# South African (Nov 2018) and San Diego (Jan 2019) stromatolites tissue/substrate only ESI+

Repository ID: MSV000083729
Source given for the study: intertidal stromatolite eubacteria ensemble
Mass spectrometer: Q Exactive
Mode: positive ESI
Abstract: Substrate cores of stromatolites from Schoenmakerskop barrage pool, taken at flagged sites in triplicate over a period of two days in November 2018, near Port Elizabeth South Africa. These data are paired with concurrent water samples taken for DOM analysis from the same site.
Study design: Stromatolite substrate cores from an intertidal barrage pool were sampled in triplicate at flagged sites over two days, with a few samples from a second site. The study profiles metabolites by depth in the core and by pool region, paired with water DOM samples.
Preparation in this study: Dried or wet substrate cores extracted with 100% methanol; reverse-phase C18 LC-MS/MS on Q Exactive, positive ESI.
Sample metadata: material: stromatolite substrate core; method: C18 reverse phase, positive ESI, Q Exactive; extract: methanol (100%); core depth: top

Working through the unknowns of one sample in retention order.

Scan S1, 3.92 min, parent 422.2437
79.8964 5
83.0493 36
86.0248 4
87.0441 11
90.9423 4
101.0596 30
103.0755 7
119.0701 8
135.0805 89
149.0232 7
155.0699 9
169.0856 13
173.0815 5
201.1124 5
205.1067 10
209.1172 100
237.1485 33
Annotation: Small ions: 135.0805 C9H11O+, 119.0701 C5H11O3+, 103.0755 C5H11O2+, 87.0441 C4H7O2+, 83.0493 C5H7O+. Formula candidates: C21H38NNaO4P+ (score 0.13, explains 94%). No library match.

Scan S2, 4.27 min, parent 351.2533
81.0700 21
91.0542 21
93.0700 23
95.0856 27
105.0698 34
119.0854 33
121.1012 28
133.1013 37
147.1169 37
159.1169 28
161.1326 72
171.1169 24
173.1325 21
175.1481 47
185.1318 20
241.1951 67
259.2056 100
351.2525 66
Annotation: Likely the lipid MG 18:4 (C21H34O4, [M+H]+). (p = 0.72).
Peak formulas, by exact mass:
  81.0700: C6H9+
  91.0542: C7H7+
  93.0700: C7H9+
  95.0856: C7H11+
  105.0698: C8H9+
  119.0854: C9H11+
  121.1012: C9H13+
  133.1013: C10H13+
  147.1169: C11H15+
  159.1169: C12H15+ loss of C9H20O4
  161.1326: C12H17+ loss of C9H18O4
  171.1169: C13H15+ loss of C8H20O4
  173.1325: C13H17+ loss of C8H18O4
  175.1481: C13H19+ loss of C8H16O4
  185.1318: C14H17+ loss of C7H18O4
  241.1951: C18H25+ loss of C3H10O4
  259.2056: C18H27O+ loss of C3H8O3
  351.2525: precursor

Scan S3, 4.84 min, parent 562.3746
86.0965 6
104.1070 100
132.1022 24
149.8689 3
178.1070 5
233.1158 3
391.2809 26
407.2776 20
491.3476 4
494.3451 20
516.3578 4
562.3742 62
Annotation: Tentatively LDGCC 22:6, CCC=CCC=CCC=CCC=CCC=CCC=CCCC(=O)OCC(O)COC(OCC[N+](C)(C)C)C(=O)[O-] or a related isomer (C32H51NO7, [M+H]+). (p = 0.60).
Peak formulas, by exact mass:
  86.0965: C5H12N+
  104.1070: C5H14NO+
  132.1022: C6H14NO2+
  178.1070: C7H16NO4+
  407.2776: C24H39O5+ loss of C8H13NO2
  562.3742: precursor
Chance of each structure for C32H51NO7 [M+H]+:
  LDGCC 22:6, CCC=CCC=CCC=CCC=CCC=CCC=CCCC(=O)OCC(O)COC(OCC[N+](C)(C)C)C(=O)[O-]: 0.22
  other: 0.78

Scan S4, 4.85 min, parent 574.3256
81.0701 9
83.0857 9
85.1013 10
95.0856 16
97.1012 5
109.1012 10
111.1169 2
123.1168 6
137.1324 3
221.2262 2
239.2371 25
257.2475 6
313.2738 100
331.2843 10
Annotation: Tentatively the lipid SQMG 16:0 (C25H48O11S, [M+NH4]+). (p = 0.59).
Peak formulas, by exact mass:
  81.0701: C6H9+
  83.0857: C6H11+
  85.1013: C6H13+
  95.0856: C7H11+
  97.1012: C7H13+
  109.1012: C8H13+
  123.1168: C9H15+
  239.2371: C16H31O+
  257.2475: C16H33O2+
  313.2738: C19H37O3+
  331.2843: C19H39O4+

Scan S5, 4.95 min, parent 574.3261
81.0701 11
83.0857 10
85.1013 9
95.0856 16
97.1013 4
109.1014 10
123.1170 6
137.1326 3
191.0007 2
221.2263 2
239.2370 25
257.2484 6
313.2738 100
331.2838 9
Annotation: Tentatively the lipid SQMG 16:0 (C25H48O11S, [M+NH4]+). (p = 0.59).
Peak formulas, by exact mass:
  81.0701: C6H9+
  83.0857: C6H11+
  85.1013: C6H13+
  95.0856: C7H11+
  109.1014: C8H13+
  123.1170: C9H15+
  239.2370: C16H31O+
  257.2484: C16H33O2+
  313.2738: C19H37O3+
  331.2838: C19H39O4+

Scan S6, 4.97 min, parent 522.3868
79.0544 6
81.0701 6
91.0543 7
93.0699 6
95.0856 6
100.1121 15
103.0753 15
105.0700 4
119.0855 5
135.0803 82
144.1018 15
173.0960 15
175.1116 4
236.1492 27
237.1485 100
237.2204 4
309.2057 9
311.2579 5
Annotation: Small ions: 100.1121 C6H14N+, 95.0856 C7H11+, 93.0699 C7H9+, 91.0543 C7H7+, 81.0701 C6H9+, 79.0544 C6H7+. No confident formula. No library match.

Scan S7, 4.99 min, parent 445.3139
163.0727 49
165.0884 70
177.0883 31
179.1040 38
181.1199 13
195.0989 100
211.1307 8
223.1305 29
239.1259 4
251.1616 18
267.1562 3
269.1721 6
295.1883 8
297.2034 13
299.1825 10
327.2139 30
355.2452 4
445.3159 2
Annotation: Likely formula C22H46O7 ([M+Na]+, ion C22H46NaO7+). This ion alone may not settle the call. (p = 0.82).
Peak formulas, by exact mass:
  181.1199: C9H18NaO2+
  211.1307: C10H20NaO3+
  269.1721: C13H26NaO4+ loss of C9H20O3
  297.2034: C15H30NaO4+ loss of C7H16O3
  299.1825: C14H28NaO5+ loss of C8H18O2
  327.2139: C16H32NaO5+ loss of C6H14O2
  445.3159: precursor

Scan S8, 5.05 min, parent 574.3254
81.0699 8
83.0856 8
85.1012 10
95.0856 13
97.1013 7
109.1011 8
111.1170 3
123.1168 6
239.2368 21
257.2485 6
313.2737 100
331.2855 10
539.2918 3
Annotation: Tentatively the lipid SQMG 16:0 (C25H48O11S, [M+NH4]+). (p = 0.59).
Peak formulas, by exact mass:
  81.0699: C6H9+
  83.0856: C6H11+
  85.1012: C6H13+
  95.0856: C7H11+
  97.1013: C7H13+
  109.1011: C8H13+
  123.1168: C9H15+
  239.2368: C16H31O+
  257.2485: C16H33O2+
  313.2737: C19H37O3+
  331.2855: C19H39O4+

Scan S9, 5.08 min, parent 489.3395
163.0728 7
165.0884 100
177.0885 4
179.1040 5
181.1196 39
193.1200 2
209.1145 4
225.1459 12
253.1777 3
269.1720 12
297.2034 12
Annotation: Formula candidates: C24H50NaO8+ (score 0.20, explains 98%). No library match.

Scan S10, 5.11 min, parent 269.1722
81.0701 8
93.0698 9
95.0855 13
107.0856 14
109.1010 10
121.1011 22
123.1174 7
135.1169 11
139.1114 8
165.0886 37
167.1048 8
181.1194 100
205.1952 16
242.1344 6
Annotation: Formula candidates: C13H26NaO4+ (score 0.14, explains 88%). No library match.

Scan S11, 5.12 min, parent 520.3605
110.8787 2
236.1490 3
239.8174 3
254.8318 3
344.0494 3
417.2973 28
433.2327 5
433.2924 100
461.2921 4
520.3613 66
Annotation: Best ion formula, uncertain: C28H51NNaO6+. A better scan would help confirm this. (p = 0.79).
Peak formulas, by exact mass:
  417.2973: C24H42NaO4+ loss of C4H9NO2
  433.2924: C24H42NaO5+ loss of C4H9NO
  520.3613: precursor

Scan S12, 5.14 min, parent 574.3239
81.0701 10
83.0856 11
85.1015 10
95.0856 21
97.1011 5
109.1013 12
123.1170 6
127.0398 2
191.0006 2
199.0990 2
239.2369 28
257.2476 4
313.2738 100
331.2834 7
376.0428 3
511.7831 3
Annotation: Tentatively the lipid SQMG 16:0 (C25H48O11S, [M+NH4]+). (p = 0.59).
Peak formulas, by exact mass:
  81.0701: C6H9+
  83.0856: C6H11+
  85.1015: C6H13+
  95.0856: C7H11+
  97.1011: C7H13+
  109.1013: C8H13+
  123.1170: C9H15+
  239.2369: C16H31O+
  257.2476: C16H33O2+
  313.2738: C19H37O3+
  331.2834: C19H39O4+

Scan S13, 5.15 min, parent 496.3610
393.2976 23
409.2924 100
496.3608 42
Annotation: Best ion formula, uncertain: C26H51NNaO6+. A better scan would help confirm this. (p = 0.72).
Peak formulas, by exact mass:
  393.2976: C22H42NaO4+ loss of C4H9NO2
  409.2924: C22H42NaO5+ loss of C4H9NO
  496.3608: precursor

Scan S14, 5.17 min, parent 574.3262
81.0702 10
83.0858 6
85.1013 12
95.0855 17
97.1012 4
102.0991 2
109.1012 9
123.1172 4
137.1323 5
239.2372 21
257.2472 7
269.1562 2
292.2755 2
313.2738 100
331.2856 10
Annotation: Tentatively the lipid SQMG 16:0 (C25H48O11S, [M+NH4]+). (p = 0.59).
Peak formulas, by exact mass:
  81.0702: C6H9+
  83.0858: C6H11+
  85.1013: C6H13+
  95.0855: C7H11+
  97.1012: C7H13+
  109.1012: C8H13+
  137.1323: C10H17+
  239.2372: C16H31O+
  257.2472: C16H33O2+
  313.2738: C19H37O3+
  331.2856: C19H39O4+

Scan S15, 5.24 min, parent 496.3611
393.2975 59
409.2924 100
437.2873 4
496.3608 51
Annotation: Best ion formula, uncertain: C26H51NNaO6+. A better scan would help confirm this. (p = 0.73).
Peak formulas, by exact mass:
  393.2975: C22H42NaO4+ loss of C4H9NO2
  409.2924: C22H42NaO5+ loss of C4H9NO
  437.2873: C23H42NaO6+ loss of C3H9N
  496.3608: precursor

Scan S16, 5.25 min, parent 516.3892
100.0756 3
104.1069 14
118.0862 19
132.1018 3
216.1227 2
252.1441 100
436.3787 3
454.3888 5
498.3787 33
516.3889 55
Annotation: Tentatively LDGCC 18:1, CCCCCCCCC=CCCCCCCCC(=O)OCC(O)COC(OCC[N+](C)(C)C)C(=O)[O-] or a related isomer (C28H53NO7, [M+H]+). (p = 0.70).
Peak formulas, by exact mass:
  104.1069: C5H14NO+
  118.0862: C5H12NO2+
  252.1441: C10H22NO6+
  454.3888: C27H52NO4+ loss of CH2O3
  498.3787: C28H52NO6+ loss of H2O
  516.3889: precursor
Chance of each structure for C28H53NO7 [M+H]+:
  LDGCC 18:1, CCCCCCCCC=CCCCCCCCC(=O)OCC(O)COC(OCC[N+](C)(C)C)C(=O)[O-]: 0.28
  other: 0.72

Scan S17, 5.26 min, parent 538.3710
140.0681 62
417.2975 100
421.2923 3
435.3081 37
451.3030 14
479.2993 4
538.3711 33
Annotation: Best ion formula, uncertain: C28H53NNaO7+. A better scan would help confirm this. (p = 0.75).
Peak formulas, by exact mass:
  140.0681: C5H11NNaO2+
  417.2975: C24H42NaO4+ loss of C4H11NO3
  435.3081: C24H44NaO5+ loss of C4H9NO2
  451.3030: C24H44NaO6+ loss of C4H9NO
  538.3711: precursor

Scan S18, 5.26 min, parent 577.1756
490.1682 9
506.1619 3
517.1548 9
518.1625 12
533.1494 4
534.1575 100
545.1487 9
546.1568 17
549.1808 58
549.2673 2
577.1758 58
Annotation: Mass differences fit CO to 549.1808. Formula candidates: C24H33O16+ (score 0.83, explains 91%). Under C24H33O16+: fragments: 549.1808 C23H33O15+, 545.1487 C23H29O15+, 533.1494 C22H29O15+, 517.1548 C22H29O14+. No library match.

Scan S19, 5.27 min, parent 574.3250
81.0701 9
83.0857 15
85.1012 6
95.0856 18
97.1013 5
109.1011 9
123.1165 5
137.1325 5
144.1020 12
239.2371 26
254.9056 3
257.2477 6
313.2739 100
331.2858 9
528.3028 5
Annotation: Tentatively the lipid SQMG 16:0 (C25H48O11S, [M+NH4]+). (p = 0.59).
Peak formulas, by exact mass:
  81.0701: C6H9+
  83.0857: C6H11+
  85.1012: C6H13+
  95.0856: C7H11+
  97.1013: C7H13+
  109.1011: C8H13+
  123.1165: C9H15+
  137.1325: C10H17+
  239.2371: C16H31O+
  257.2477: C16H33O2+
  313.2739: C19H37O3+
  331.2858: C19H39O4+

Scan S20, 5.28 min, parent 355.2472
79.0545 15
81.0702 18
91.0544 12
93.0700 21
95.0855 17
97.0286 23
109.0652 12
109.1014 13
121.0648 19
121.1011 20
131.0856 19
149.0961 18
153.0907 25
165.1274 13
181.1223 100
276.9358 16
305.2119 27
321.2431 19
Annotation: Likely formula C20H34O5 ([M+H]+, ion C20H35O5+). (p = 0.80).
Peak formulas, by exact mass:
  79.0545: C6H7+
  81.0702: C6H9+
  91.0544: C7H7+
  93.0700: C7H9+
  95.0855: C7H11+
  97.0286: C5H5O2+
  109.0652: C7H9O+
  109.1014: C8H13+
  121.0648: C8H9O+
  121.1011: C9H13+
  131.0856: C10H11+
  149.0961: C10H13O+
  153.0907: C9H13O2+
  165.1274: C11H17O+ loss of C9H18O4
  181.1223: C11H17O2+ loss of C9H18O3
  305.2119: C19H29O3+ loss of CH6O2

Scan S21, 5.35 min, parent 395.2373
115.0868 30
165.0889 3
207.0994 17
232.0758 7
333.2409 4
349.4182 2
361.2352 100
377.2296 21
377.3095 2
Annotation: Small ions: 115.0868 C5H11N2O+. Formula candidates: C17H35N2O8+ (score 0.24, explains 54%). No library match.

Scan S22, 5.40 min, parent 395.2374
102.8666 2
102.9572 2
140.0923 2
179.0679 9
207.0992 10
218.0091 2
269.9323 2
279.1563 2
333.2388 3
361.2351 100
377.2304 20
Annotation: Formula candidates: C17H35N2O8+ (score 0.23, explains 54%). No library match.

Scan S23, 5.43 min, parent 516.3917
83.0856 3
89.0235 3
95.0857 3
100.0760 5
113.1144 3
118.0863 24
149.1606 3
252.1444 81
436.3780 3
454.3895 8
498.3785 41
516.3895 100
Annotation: Tentatively LDGCC 18:1, CCCCCCCCC=CCCCCCCCC(=O)OCC(O)COC(OCC[N+](C)(C)C)C(=O)[O-] or a related isomer (C28H53NO7, [M+H]+). (p = 0.70).
Peak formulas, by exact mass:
  100.0760: C5H10NO+
  118.0863: C5H12NO2+
  252.1444: C10H22NO6+
  436.3780: C27H50NO3+ loss of CH4O4
  454.3895: C27H52NO4+ loss of CH2O3
  498.3785: C28H52NO6+ loss of H2O
  516.3895: precursor
Chance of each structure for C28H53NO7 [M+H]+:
  LDGCC 18:1, CCCCCCCCC=CCCCCCCCC(=O)OCC(O)COC(OCC[N+](C)(C)C)C(=O)[O-]: 0.28
  other: 0.72

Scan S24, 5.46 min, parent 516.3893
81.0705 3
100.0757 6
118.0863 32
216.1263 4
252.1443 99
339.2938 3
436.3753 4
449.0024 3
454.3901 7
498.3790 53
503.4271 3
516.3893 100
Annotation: Tentatively LDGCC 18:1, CCCCCCCCC=CCCCCCCCC(=O)OCC(O)COC(OCC[N+](C)(C)C)C(=O)[O-] or a related isomer (C28H53NO7, [M+H]+). (p = 0.70).
Peak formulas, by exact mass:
  100.0757: C5H10NO+
  118.0863: C5H12NO2+
  252.1443: C10H22NO6+
  454.3901: C27H52NO4+ loss of CH2O3
  498.3790: C28H52NO6+ loss of H2O
  516.3893: precursor
Chance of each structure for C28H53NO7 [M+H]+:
  LDGCC 18:1, CCCCCCCCC=CCCCCCCCC(=O)OCC(O)COC(OCC[N+](C)(C)C)C(=O)[O-]: 0.28
  other: 0.72

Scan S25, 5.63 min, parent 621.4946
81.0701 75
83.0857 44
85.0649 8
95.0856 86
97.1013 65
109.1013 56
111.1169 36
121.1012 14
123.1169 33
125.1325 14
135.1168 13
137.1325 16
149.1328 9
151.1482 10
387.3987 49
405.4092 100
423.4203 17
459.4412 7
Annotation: Composition C34H69O9+; not identified further. Likely class: Fatty Acyls. (p = 0.99).
Peak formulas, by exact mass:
  81.0701: C6H9+
  83.0857: C6H11+
  85.0649: C5H9O+
  95.0856: C7H11+
  97.1013: C7H13+
  109.1013: C8H13+
  111.1169: C8H15+
  121.1012: C9H13+
  123.1169: C9H15+
  125.1325: C9H17+
  135.1168: C10H15+
  137.1325: C10H17+
  149.1328: C11H17+
  151.1482: C11H19+
  423.4203: C28H55O2+ loss of C6H14O7
  459.4412: C28H59O4+ loss of C6H10O5
